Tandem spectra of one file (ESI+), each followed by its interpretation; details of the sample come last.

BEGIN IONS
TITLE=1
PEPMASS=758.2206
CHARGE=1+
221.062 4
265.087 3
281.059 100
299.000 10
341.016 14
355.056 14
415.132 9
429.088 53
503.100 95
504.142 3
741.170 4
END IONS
Reads as siloxane background ion. This scan alone may not settle the call. Retention 22.8 min.

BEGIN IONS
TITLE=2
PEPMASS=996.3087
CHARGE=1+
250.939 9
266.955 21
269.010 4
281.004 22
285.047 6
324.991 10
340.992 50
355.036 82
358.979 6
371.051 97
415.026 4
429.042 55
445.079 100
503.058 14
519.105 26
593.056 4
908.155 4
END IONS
Reads as siloxane background ion. This scan alone may not settle the call. Retention 23.0 min.

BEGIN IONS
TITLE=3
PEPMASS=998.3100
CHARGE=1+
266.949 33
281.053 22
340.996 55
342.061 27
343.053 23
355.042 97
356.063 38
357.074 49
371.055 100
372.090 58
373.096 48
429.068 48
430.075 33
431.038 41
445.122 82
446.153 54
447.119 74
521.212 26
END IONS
Reads as siloxane background ion. This scan alone may not settle the call. Retention 23.0 min.

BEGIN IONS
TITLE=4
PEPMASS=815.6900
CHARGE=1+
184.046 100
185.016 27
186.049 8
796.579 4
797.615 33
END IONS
Tentative composition C47H94N2O6P+. The selected precursor is its M+2 isotope peak. Retention 23.1 min.

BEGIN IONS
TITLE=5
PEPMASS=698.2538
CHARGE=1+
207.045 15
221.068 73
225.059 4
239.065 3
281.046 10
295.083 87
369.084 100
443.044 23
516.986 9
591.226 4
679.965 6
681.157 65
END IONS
Reads as siloxane background ion. This scan alone may not settle the call. Retention 23.1 min.

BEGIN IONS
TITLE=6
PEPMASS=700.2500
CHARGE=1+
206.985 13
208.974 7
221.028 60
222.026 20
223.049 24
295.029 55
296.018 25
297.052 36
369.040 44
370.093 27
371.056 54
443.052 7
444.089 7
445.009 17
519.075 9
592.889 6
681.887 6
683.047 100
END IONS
Reads as siloxane background ion. This scan alone may not settle the call. Retention 23.1 min.

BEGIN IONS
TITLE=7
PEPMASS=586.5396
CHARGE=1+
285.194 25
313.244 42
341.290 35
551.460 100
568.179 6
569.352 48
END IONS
Tentative composition C35H72NO5+. This scan alone may not settle the call. Much of the strong signal is not assigned to this ion. Retention 23.2 min.

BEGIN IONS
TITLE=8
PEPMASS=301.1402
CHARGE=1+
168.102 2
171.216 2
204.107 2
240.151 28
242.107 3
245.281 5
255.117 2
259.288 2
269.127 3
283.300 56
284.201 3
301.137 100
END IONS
Ion formula C16H22NaO4+; adduct and structure open. Another ion of the same compound would help confirm this. Retention 23.2 min.

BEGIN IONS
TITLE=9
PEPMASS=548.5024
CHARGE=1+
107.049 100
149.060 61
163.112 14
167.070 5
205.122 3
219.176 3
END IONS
[M+NH4]+ of C35H62O3; probably Irganox 1076, CCCCCCCCCCCCCCCCCCOC(=O)CCc1cc(C(C)(C)C)c(O)c(C(C)(C)C)c1 or a near isomer. Retention 23.3 min.
Assigned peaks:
- m/z 107.049 C7H7O+
- m/z 149.060 C9H9O2+
- m/z 163.112 C11H15O+
- m/z 167.070 C9H11O3+
Structure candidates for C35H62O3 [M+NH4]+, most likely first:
- Irganox 1076, CCCCCCCCCCCCCCCCCCOC(=O)CCc1cc(C(C)(C)C)c(O)c(C(C)(C)C)c1: 0.81
- not listed: 0.19

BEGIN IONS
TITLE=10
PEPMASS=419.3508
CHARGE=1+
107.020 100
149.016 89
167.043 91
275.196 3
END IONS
Tentative composition C27H47O3+. This scan alone may not settle the call. Much of the strong signal is not assigned to this ion. Retention 23.4 min.

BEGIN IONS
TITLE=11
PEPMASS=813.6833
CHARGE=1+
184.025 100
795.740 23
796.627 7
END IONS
Tentatively the lipid SM 42:2;O2 (C47H93N2O6P, [M+H]+). Another ion of the same compound would help confirm this. Retention 23.4 min.

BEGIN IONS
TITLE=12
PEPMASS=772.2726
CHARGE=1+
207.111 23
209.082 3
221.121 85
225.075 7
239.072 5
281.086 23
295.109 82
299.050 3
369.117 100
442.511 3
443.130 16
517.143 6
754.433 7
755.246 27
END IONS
Reads as siloxane background ion. This scan alone may not settle the call. Retention 23.8 min.

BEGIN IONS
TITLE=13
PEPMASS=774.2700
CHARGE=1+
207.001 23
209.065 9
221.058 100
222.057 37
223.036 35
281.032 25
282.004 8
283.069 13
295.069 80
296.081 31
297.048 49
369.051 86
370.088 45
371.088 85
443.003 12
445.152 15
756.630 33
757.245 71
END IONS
Reads as siloxane background ion. This scan alone may not settle the call. Retention 23.9 min.

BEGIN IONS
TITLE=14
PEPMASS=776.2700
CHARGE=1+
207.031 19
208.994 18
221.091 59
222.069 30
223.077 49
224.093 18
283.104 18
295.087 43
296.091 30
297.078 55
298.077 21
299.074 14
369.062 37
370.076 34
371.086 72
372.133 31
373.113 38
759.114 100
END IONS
Reads as siloxane background ion. This scan alone may not settle the call. Retention 23.9 min.

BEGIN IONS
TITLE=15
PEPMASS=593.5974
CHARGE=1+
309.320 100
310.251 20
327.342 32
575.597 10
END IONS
Tentative composition C38H77N2O2+. Much of the strong signal is not assigned to this ion. Retention 23.9 min.

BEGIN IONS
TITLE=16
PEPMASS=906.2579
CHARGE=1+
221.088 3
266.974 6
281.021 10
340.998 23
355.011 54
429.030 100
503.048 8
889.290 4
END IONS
Reads as siloxane background ion. This scan alone may not settle the call. Retention 24.1 min.

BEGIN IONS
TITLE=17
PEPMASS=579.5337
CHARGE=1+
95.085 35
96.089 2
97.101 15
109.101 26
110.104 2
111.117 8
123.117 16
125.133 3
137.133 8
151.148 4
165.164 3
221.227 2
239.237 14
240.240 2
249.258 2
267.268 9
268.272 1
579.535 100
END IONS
Tentative composition C37H71O4+. Retention 24.1 min.
Assigned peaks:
- m/z 95.085 C7H11+
- m/z 97.101 C7H13+
- m/z 109.101 C8H13+
- m/z 111.117 C8H15+
- m/z 123.117 C9H15+
- m/z 125.133 C9H17+
- m/z 137.133 C10H17+
- m/z 151.148 C11H19+
- m/z 165.164 C12H21+
- m/z 221.227 C16H29+
- m/z 239.237 C16H31O+
- m/z 249.258 C18H33+
- m/z 267.268 C18H35O+
- m/z 579.535 precursor

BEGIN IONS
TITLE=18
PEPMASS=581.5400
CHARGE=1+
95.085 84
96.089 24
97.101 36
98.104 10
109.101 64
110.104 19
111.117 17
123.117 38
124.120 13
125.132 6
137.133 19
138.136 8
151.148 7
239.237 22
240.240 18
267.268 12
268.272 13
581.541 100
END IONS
By mass alone: 151.148 C11H19+, 137.133 C10H17+, 125.132 C9H17+, 123.117 C9H15+, 111.117 C8H15+, 109.101 C8H13+, 97.101 C7H13+, 95.085 C7H11+. Tentative formulas, best first: C39H69N2O+ 0.23. Retention 24.2 min.

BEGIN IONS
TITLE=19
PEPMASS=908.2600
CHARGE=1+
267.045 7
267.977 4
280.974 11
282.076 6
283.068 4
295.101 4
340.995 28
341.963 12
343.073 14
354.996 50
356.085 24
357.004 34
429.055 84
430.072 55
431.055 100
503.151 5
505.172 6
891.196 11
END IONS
Reads as siloxane background ion. This scan alone may not settle the call. Retention 24.3 min.

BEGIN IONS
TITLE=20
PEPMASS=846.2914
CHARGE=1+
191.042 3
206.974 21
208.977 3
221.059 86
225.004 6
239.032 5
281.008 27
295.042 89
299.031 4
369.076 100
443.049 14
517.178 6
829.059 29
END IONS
Reads as siloxane background ion. This scan alone may not settle the call. Retention 24.5 min.

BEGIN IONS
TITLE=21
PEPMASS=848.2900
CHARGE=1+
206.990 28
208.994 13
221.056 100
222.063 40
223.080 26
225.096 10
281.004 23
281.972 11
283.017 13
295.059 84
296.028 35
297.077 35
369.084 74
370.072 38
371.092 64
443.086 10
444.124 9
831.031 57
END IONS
Reads as siloxane background ion. This scan alone may not settle the call. Retention 24.5 min.

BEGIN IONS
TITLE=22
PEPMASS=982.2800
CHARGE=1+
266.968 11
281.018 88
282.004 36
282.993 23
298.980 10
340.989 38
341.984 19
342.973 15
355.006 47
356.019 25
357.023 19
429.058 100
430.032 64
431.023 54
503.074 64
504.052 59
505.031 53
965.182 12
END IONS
Reads as siloxane background ion. This scan alone may not settle the call. Retention 24.6 min.

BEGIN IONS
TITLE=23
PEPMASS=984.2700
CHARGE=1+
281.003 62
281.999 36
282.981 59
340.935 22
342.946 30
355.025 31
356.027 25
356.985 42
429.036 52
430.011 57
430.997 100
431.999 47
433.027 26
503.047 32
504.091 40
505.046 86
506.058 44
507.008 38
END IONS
Reads as siloxane background ion. This scan alone may not settle the call. Retention 24.6 min.

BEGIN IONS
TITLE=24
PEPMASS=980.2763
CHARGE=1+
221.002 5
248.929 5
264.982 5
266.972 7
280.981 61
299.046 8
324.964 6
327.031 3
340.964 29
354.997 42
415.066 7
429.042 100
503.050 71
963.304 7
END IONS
Reads as siloxane background ion. This scan alone may not settle the call. Retention 24.7 min.

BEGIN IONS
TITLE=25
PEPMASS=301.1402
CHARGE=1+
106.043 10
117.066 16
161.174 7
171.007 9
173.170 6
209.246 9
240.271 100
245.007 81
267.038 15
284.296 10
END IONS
Ion formula C16H22NaO4+; adduct and structure open. Another ion of the same compound would help confirm this. Retention 24.8 min.

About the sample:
Acquired on: LTQ Velos ETD
Method: LC-MS/MS lipidomics, positive mode
Run type: pooled QC
Title: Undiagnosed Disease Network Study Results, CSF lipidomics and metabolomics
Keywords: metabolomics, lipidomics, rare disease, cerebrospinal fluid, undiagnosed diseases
